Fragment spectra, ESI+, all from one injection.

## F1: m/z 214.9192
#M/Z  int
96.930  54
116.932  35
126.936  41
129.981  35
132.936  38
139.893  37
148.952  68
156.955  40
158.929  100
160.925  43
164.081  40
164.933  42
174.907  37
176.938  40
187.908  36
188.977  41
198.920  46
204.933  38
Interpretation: Reads as inorganic or metal-containing ion. (p = 0.65). Retention 13.3 min.

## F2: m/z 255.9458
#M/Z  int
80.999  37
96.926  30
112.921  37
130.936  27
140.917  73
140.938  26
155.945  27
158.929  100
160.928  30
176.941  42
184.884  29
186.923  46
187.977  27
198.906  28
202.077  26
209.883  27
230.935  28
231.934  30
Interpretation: Reads as inorganic or metal-containing ion. (p = 0.65). Retention 13.3 min.

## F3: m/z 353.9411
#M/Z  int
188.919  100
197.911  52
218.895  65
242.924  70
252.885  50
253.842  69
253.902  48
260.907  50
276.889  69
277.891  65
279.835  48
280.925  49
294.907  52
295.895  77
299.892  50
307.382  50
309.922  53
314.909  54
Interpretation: Reads as inorganic or metal-containing ion. (p = 0.65). Retention 13.4 min.

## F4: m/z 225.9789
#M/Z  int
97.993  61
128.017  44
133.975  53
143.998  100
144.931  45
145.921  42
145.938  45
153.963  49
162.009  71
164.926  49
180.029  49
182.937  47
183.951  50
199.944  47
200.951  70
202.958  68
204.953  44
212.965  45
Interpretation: Reads as inorganic or metal-containing ion. (p = 0.65). Retention 13.4 min.

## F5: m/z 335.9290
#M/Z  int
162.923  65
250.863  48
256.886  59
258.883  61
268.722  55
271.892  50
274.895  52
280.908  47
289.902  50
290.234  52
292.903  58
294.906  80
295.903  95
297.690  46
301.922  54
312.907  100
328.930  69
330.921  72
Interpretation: Reads as inorganic or metal-containing ion. (p = 0.65). Retention 13.4 min.

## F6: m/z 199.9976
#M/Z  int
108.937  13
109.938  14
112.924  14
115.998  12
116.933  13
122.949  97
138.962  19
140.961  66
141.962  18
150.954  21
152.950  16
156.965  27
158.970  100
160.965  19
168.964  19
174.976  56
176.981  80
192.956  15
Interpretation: Reads as inorganic or metal-containing ion. (p = 0.80). Retention 13.4 min.

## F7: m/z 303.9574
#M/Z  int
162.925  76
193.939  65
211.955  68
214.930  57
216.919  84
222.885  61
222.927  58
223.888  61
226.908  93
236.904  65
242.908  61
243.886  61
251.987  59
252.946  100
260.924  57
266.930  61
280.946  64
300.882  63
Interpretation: Reads as inorganic or metal-containing ion. (p = 0.65). Retention 13.4 min.

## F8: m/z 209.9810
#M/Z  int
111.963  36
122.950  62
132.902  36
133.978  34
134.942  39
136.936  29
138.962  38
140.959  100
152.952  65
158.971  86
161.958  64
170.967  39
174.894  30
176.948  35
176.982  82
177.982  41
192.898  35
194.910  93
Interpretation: Reads as inorganic or metal-containing ion. (p = 0.65). Retention 13.4 min.

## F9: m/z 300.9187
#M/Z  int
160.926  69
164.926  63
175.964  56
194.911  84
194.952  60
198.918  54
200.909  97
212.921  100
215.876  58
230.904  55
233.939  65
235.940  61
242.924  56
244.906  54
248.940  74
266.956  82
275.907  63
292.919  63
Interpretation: Reads as inorganic or metal-containing ion. (p = 0.65). Retention 13.5 min.

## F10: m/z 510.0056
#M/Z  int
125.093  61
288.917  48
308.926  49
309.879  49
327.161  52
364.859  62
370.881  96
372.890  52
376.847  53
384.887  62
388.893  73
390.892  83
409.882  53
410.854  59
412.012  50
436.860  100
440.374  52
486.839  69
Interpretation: Reads as inorganic or metal-containing ion. (p = 0.65). Retention 13.5 min.

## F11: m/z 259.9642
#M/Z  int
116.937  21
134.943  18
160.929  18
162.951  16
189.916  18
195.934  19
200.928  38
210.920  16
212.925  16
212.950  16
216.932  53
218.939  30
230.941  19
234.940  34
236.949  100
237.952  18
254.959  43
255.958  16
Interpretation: Reads as inorganic or metal-containing ion. (p = 0.65). Retention 13.5 min.

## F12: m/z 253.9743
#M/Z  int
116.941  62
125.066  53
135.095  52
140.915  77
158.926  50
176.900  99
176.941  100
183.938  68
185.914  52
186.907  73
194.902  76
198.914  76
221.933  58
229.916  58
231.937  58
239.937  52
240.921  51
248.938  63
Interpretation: Reads as inorganic or metal-containing ion. (p = 0.65). Retention 13.5 min.

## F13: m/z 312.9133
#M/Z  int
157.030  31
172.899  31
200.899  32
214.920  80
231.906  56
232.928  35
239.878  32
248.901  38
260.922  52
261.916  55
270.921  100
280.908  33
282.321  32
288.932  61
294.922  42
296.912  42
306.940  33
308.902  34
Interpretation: Reads as inorganic or metal-containing ion. (p = 0.65). Retention 13.5 min.

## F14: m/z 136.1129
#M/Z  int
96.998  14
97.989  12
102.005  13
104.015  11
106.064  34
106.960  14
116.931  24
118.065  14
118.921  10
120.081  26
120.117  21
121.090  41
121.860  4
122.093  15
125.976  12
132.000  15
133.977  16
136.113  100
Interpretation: Ion formula probably C9H14N+. Much of the strong signal is not assigned to this ion. Retention 13.6 min.

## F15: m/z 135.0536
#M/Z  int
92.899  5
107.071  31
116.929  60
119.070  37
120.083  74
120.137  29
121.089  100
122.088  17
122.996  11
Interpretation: No confident formula. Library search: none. Retention 13.6 min.

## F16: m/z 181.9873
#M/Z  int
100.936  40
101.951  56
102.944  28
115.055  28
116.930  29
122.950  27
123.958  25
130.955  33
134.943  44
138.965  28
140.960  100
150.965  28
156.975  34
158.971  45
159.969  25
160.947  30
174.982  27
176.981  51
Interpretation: Reads as inorganic or metal-containing ion. (p = 0.65). Retention 13.6 min.

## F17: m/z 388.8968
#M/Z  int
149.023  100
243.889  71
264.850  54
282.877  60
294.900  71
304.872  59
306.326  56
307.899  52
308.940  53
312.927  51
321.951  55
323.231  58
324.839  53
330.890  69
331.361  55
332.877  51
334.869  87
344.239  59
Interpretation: Reads as inorganic or metal-containing ion. (p = 0.65). Retention 13.6 min.

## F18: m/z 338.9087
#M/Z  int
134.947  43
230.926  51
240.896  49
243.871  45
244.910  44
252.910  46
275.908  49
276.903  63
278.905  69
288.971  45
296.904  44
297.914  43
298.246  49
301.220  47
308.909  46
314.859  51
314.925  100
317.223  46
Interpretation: Reads as inorganic or metal-containing ion. (p = 0.65). Retention 13.7 min.

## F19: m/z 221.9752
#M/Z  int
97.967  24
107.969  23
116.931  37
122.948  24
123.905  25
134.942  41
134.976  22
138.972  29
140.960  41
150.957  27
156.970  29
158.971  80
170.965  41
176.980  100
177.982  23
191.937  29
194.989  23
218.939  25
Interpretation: Reads as inorganic or metal-containing ion. (p = 0.65). Retention 13.7 min.

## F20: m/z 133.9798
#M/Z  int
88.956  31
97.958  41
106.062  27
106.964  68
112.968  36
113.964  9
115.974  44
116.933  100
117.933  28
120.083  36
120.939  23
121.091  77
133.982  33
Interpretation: Reads as inorganic or metal-containing ion. (p = 0.80). Retention 13.8 min.

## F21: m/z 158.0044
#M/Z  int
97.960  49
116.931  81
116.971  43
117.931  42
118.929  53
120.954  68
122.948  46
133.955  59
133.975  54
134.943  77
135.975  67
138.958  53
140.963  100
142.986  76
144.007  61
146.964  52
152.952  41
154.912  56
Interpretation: Reads as inorganic or metal-containing ion. (p = 0.65). Retention 13.8 min.

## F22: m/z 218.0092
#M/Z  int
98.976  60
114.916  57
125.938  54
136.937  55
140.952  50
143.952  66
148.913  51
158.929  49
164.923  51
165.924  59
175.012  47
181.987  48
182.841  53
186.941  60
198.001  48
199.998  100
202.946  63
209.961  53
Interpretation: Reads as inorganic or metal-containing ion. (p = 0.65). Retention 13.8 min.

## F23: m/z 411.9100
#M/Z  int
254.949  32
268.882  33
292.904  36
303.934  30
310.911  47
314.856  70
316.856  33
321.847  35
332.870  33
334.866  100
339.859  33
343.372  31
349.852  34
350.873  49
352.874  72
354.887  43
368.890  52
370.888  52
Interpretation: Reads as inorganic or metal-containing ion. (p = 0.65). Retention 13.8 min.

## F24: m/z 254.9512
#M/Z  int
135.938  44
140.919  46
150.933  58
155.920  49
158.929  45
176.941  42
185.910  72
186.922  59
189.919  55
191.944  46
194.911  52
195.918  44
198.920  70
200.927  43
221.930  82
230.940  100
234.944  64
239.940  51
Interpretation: Reads as inorganic or metal-containing ion. (p = 0.65). Retention 13.8 min.

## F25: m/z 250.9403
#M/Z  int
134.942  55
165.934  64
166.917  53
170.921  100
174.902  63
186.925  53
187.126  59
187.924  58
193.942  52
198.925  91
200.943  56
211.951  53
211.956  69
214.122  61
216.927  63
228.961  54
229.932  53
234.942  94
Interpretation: Reads as inorganic or metal-containing ion. (p = 0.65). Retention 13.8 min.

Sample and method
Organism or sample type: Homo sapiens
Instrument: maXis
Study design: Mucus samples from cystic fibrosis patients (paired lung and sinus), non-CF sinusitis patients and healthy controls were profiled by LC-MS/MS. The design allows comparing sample site (lung vs sinus) within patients.
Preparation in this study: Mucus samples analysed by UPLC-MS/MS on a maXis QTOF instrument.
Material: sinus mucus
Study: CF sinusitis samples
Keywords: cystic fibrosis, sinusitis, sputum
